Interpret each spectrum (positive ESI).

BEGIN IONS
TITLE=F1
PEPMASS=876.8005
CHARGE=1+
575.610 10
576.635 3
577.581 100
578.566 3
579.563 6
602.845 3
603.611 58 C41H79O2+
604.308 3
605.575 5
841.922 1
859.829 15
END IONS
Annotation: The ion is C55H106NO6+. A better scan would help confirm this. RT = 74.1 min

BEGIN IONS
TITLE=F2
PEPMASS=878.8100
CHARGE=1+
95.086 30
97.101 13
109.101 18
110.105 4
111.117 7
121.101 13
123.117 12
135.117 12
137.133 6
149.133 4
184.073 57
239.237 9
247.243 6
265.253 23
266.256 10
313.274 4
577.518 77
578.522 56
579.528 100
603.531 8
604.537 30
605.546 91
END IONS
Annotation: By mass alone: 137.133 C10H17+, 135.117 C10H15+, 123.117 C9H15+, 121.101 C9H13+, 111.117 C8H15+, 109.101 C8H13+, 97.101 C7H13+, 95.086 C7H11+. RT = 74.0 min

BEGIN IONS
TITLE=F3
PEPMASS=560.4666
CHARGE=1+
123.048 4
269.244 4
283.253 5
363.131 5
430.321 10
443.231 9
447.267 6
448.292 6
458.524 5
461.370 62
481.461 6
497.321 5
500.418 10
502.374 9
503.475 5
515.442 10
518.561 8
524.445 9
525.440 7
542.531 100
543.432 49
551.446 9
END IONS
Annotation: The ion is C35H62NO4+. A better scan would help confirm this. Some main peaks are unassigned, so the spectrum may be mixed. RT = 75.4 min

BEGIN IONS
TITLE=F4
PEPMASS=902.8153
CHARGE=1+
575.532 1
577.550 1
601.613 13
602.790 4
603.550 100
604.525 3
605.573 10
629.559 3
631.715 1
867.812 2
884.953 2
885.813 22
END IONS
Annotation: Best ion formula, uncertain: C57H108NO6+. A better scan would help confirm this. RT = 74.2 min

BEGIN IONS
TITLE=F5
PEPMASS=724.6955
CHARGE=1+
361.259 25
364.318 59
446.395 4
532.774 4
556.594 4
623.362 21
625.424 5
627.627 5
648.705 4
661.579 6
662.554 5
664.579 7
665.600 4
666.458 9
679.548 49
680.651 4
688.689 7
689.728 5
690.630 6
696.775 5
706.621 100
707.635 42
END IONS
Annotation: Best ion formula, uncertain: C49H90NO2+. A better scan would help confirm this. RT = 74.6 min

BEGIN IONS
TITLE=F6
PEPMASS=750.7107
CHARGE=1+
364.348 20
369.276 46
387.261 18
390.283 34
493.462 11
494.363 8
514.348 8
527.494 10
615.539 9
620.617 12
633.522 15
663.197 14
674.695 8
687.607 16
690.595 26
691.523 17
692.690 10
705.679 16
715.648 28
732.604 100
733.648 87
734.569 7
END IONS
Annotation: Best ion formula, uncertain: C51H92NO2+. Some main peaks are unassigned, so the spectrum may be mixed. RT = 74.5 min

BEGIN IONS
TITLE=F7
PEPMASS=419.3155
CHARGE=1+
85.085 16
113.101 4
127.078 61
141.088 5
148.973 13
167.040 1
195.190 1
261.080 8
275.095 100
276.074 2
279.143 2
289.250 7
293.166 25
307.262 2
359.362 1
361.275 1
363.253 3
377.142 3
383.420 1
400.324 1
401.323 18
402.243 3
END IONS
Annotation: The ion is C26H43O4+. A better scan would help confirm this. Some main peaks are unassigned, so the spectrum may be mixed. RT = 74.2 min

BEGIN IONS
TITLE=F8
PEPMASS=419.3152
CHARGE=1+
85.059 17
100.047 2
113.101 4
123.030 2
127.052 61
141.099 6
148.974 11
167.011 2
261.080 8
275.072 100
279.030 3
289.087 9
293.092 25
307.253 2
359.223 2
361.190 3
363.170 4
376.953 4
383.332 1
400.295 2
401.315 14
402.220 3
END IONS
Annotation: The ion is C26H43O4+. A better scan would help confirm this. Some main peaks are unassigned, so the spectrum may be mixed. RT = 75.2 min

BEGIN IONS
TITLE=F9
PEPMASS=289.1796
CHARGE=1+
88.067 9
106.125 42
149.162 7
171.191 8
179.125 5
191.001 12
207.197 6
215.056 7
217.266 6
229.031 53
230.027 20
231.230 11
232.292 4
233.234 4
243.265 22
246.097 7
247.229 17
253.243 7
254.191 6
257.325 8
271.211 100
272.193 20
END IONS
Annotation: Best ion formula, uncertain: C18H25O3+. A better scan would help confirm this. Some main peaks are unassigned, so the spectrum may be mixed. RT = 74.3 min

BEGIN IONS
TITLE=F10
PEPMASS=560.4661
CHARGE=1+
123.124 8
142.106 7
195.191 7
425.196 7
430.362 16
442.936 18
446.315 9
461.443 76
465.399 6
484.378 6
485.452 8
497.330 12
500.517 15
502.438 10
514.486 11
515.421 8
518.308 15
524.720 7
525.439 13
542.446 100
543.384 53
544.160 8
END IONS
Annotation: The ion is C35H62NO4+. A better scan would help confirm this. RT = 74.3 min

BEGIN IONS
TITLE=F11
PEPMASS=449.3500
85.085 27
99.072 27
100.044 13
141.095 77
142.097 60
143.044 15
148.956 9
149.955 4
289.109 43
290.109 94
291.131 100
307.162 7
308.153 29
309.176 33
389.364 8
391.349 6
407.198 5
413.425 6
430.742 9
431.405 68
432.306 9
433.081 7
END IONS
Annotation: By mass alone: 143.044 C5H7N2O3+, 142.097 C6H12N3O+. RT = 74.2 min

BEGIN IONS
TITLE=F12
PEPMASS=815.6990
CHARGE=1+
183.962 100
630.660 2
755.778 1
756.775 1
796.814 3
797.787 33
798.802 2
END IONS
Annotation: Best ion formula, uncertain: C47H96N2O6P+. A better scan would help confirm this. Some main peaks are unassigned, so the spectrum may be mixed. RT = 74.0 min

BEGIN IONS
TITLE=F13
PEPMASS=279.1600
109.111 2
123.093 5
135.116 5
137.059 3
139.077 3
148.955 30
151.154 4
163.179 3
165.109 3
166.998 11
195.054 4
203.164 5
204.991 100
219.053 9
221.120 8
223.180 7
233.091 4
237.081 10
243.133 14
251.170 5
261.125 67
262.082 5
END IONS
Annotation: Best ion formula, uncertain: C16H23O4+. A better scan would help confirm this. Some main peaks are unassigned, so the spectrum may be mixed. RT = 75.1 min

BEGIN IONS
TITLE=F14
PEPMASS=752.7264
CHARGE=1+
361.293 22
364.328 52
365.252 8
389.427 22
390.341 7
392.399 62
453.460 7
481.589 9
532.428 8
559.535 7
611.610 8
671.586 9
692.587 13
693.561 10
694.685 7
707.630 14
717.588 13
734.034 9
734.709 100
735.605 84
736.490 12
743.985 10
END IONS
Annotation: Best ion formula, uncertain: C51H94NO2+. RT = 75.3 min

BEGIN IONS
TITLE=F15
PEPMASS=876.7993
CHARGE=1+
575.513 9
576.779 5
577.545 100
578.521 3
579.537 6 C37H71O4+
602.566 2
603.573 57 C40H75O3+
604.585 2
605.564 5
841.683 1
858.782 2
859.823 16
END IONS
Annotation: The ion is C55H106NO6+. A better scan would help confirm this. RT = 75.3 min

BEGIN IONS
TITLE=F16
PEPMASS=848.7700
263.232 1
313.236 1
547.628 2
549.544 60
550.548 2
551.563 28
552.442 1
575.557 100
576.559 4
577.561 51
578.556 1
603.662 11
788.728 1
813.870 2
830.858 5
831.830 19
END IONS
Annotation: The ion is C53H102NO6+. A better scan would help confirm this. RT = 74.7 min

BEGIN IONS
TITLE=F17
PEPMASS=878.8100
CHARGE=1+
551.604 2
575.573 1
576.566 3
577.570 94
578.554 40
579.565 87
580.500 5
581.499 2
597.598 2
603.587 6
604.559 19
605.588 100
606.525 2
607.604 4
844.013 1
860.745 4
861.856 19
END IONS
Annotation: Best ion formula, uncertain: C55H106NO6+. The selected precursor is its M+2 isotope peak. RT = 75.0 min

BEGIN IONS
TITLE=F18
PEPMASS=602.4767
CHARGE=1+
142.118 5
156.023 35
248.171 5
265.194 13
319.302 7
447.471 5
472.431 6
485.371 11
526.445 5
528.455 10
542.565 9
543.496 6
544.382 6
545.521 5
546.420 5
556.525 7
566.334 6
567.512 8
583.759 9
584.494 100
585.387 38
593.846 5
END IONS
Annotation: Best ion formula, uncertain: C37H64NO5+. A better scan would help confirm this. RT = 74.3 min

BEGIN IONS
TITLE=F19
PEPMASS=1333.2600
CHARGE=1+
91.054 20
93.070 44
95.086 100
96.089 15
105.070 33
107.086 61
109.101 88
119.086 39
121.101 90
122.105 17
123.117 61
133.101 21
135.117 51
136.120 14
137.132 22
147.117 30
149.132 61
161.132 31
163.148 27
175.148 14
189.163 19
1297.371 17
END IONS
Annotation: By mass alone: 163.148 C12H19+, 161.132 C12H17+, 149.132 C11H17+, 147.117 C11H15+, 137.132 C10H17+, 135.117 C10H15+, 133.101 C10H13+, 123.117 C9H15+, 121.101 C9H13+, 119.086 C9H11+, 109.101 C8H13+, 107.086 C8H11+, 105.070 C8H9+, 95.086 C7H11+, 93.070 C7H9+, 91.054 C7H7+. RT = 75.2 min

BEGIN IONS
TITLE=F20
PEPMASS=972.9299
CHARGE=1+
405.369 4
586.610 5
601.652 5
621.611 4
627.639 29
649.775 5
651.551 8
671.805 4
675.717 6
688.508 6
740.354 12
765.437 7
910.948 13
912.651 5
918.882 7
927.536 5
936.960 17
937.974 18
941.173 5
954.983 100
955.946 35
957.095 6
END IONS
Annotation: Best ion formula, uncertain: C63H122NO5+. A better scan would help confirm this. RT = 74.0 min

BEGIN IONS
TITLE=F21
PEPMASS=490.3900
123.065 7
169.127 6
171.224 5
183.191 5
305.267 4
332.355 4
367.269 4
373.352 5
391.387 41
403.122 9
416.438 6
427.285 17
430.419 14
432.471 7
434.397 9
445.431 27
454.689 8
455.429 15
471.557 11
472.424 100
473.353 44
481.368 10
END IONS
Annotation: Best ion formula, uncertain: C30H52NO4+. A better scan would help confirm this. Some main peaks are unassigned, so the spectrum may be mixed. RT = 74.5 min

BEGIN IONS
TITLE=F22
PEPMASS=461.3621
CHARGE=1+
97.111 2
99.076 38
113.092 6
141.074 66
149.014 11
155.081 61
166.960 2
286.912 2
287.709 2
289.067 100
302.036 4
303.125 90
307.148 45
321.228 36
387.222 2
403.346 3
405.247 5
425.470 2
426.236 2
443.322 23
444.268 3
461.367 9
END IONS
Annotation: The ion is C29H49O4+. A better scan would help confirm this. Some main peaks are unassigned, so the spectrum may be mixed. RT = 74.4 min

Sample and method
Organism: Mus musculus
Acquired on: LTQ Orbitrap Velos
This injection: material: lung; time: 7 days; method: lipidomics LC-MS/MS positive mode, LTQ Orbitrap Velos
Study: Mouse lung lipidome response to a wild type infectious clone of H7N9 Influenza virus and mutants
Tags: omics, lipidomics, H7N9
